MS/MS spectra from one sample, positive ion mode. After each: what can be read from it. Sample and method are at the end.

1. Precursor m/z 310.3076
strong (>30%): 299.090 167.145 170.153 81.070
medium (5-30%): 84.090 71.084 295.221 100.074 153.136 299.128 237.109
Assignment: By mass alone: 81.070 C6H9+, 71.084 C5H11+. Formula: undetermined. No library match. RT = 5.1 min

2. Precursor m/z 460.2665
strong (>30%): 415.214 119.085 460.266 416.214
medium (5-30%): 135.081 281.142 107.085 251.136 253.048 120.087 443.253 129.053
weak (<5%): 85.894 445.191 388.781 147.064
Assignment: Ion formula probably C26H38NO6+. RT = 5.2 min.
Annotated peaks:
460.266 = C26H38NO6+ (precursor)
415.214 = C24H31O6+
253.048 = C15H9O4+
147.064 = C6H11O4+
135.081 = C9H11O+
129.053 = C6H9O3+
119.085 = C9H11+
107.085 = C8H11+

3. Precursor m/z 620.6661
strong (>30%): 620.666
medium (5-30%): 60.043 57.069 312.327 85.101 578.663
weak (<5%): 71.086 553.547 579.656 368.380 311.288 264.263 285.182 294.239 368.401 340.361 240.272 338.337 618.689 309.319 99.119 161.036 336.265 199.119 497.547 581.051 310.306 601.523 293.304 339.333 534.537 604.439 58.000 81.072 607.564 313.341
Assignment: Candidate ion formulas, none certain: C42H86NO+ 0.56. Under C42H86NO+: fragment formulas: 578.663 C40H84N+, 312.327 C20H42NO+, 85.101 C6H13+, 71.086 C5H11+, 60.043 C2H6NO+, 57.069 C4H9+. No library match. RT = 5.3 min

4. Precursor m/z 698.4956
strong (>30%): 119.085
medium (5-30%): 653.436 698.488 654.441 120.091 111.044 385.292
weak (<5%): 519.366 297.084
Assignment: Mass differences fit C2H7N to 653.436. Candidate ion formulas, none certain: C42H68NO7+ 0.30. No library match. RT = 5.3 min

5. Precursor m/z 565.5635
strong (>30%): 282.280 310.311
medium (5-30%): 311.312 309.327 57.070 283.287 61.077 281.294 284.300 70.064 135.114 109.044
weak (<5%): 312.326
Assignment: Likely N-[2-(hexadecanoylamino)ethyl]octadecanamide, CCCCCCCCCCCCCCCCCC(=O)NCCNC(=O)CCCCCCCCCCCCCCC or a close isomer (C36H72N2O2, [M+H]+). RT = 5.2 min.
Annotated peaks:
312.326 = C20H42NO+
310.311 = C20H40NO+
309.327 = C20H41N2+
282.280 = C18H36NO+
281.294 = C18H37N2+
135.114 = C5H15N2O2+
70.064 = C4H8N+
61.077 = C2H9N2+
57.070 = C4H9+
Candidates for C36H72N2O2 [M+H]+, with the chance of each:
0.70 N-[2-(hexadecanoylamino)ethyl]octadecanamide, CCCCCCCCCCCCCCCCCC(=O)NCCNC(=O)CCCCCCCCCCCCCCC
0.30 not listed

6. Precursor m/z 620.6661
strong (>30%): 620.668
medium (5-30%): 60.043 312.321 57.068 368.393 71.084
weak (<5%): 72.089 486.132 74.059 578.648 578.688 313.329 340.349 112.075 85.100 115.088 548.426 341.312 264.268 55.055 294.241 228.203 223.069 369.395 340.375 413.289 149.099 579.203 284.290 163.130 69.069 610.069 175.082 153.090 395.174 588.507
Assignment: By mass alone: 85.100 C6H13+, 74.059 C3H8NO+, 71.084 C5H11+, 69.069 C5H9+, 60.043 C2H6NO+, 57.068 C4H9+, 55.055 C4H7+. Formula: undetermined. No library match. RT = 5.3 min

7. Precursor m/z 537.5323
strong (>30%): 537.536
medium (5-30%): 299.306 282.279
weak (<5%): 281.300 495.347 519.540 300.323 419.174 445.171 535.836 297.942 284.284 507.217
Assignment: Likely formula C34H68N2O2 ([M+H]+, ion C34H69N2O2+). This scan alone may not settle the call. RT = 5.2 min.
Annotated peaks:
537.536 = C34H69N2O2+ (precursor)
300.323 = C19H42NO+
299.306 = C18H39N2O+
282.279 = C18H36NO+
Candidates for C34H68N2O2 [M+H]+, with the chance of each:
0.45 N-[2-(hexadecanoylamino)ethyl]hexadecanamide, CCCCCCCCCCCCCCCC(=O)NCCNC(=O)CCCCCCCCCCCCCCC
0.55 not listed

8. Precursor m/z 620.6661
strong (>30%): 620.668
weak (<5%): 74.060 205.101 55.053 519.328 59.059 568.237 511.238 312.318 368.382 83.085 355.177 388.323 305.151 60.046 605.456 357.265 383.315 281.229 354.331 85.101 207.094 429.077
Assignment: By mass alone: 85.101 C6H13+, 83.085 C6H11+, 74.060 C3H8NO+, 60.046 C2H6NO+, 59.059 C2H7N2+, 55.053 C4H7+. Candidate ion formulas, none certain: C42H86NO+ 0.13. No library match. RT = 5.4 min

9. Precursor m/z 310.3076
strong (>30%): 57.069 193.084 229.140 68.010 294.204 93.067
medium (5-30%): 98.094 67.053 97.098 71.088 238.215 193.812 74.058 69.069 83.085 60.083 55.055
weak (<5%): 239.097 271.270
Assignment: By mass alone: 83.085 C6H11+, 74.058 C3H8NO+, 69.069 C5H9+, 57.069 C4H9+, 55.055 C4H7+. Formula: undetermined. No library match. RT = 5.1 min

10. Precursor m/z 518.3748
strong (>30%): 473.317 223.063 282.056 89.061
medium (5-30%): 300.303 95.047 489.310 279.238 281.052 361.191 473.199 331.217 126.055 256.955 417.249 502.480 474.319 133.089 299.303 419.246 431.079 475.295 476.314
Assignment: Mass differences fit C2H7N to 473.317. By mass alone: 89.061 C4H9O2+. Commonly read as 89.061 (polyethylene glycol unit), though other structures fit. Formula: undetermined. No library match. RT = 5.1 min

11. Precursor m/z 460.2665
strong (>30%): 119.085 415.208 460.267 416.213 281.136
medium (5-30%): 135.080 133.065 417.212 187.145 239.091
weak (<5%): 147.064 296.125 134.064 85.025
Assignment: Ion formula probably C26H38NO6+. RT = 5.1 min.
Annotated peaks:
460.267 = C26H38NO6+ (precursor)
415.208 = C24H31O6+
281.136 = C15H21O5+
239.091 = C12H15O5+
147.064 = C6H11O4+
135.080 = C9H11O+
133.065 = C9H9O+
119.085 = C9H11+

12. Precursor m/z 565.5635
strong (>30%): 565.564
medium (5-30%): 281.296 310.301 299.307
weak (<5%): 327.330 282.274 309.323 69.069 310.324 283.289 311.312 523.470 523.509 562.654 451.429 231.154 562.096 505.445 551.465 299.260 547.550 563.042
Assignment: Composition C36H73N2O2+; not identified further. This scan alone may not settle the call. RT = 5.3 min

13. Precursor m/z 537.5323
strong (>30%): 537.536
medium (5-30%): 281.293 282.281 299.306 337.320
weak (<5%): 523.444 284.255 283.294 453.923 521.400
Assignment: [M+H]+ of C34H68N2O2; a weak lead is N-[2-(hexadecanoylamino)ethyl]hexadecanamide, CCCCCCCCCCCCCCCC(=O)NCCNC(=O)CCCCCCCCCCCCCCC or something close to it. RT = 5.3 min.
Annotated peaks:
537.536 = C34H69N2O2+ (precursor)
337.320 = C21H41N2O+
299.306 = C18H39N2O+
284.255 = C17H34NO2+
282.281 = C18H36NO+
281.293 = C18H37N2+
Candidates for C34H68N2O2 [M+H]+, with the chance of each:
0.27 N-[2-(hexadecanoylamino)ethyl]hexadecanamide, CCCCCCCCCCCCCCCC(=O)NCCNC(=O)CCCCCCCCCCCCCCC
0.03 2-hexyl-N-[2-(2-hexyldecanoylamino)ethyl]decanamide, CCCCCCCCC(CCCCCC)C(=O)NCCNC(=O)C(CCCCCC)CCCCCCCC
0.70 not listed

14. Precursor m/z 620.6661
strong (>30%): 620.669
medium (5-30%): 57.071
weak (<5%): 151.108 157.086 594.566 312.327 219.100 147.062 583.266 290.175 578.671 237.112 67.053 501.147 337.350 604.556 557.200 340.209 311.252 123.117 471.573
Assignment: By mass alone: 123.117 C9H15+, 57.071 C4H9+. Formula: undetermined. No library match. RT = 5.2 min

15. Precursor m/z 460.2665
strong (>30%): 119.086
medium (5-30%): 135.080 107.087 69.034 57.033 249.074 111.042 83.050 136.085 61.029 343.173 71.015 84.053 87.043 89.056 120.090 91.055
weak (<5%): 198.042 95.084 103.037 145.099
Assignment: By mass alone: 119.086 C9H11+, 107.087 C8H11+, 87.043 C4H7O2+, 61.029 C2H5O2+, 57.033 C3H5O+. Formula: undetermined. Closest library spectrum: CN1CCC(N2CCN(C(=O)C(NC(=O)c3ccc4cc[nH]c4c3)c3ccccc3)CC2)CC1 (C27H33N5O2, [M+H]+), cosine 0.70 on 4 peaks; too weak to name it. RT = 5.2 min

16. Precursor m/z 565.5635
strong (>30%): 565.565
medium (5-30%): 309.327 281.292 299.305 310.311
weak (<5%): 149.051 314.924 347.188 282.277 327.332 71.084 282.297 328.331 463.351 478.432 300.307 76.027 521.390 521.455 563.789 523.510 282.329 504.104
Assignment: Composition C36H73N2O2+; not identified further. This scan alone may not settle the call. RT = 5.2 min

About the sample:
MS platform: 6545 Quadrupole Time-of-Flight (Agilent)
Preparation in this study: Fungi grown on solid agar plates, extracted with EtOAc, analysed by LC-MS on an Agilent 6545 Q-TOF in positive mode.
Sample: run type: medium control
Title: CMB-F115 Scopulariopsis Lipodepsipeptides
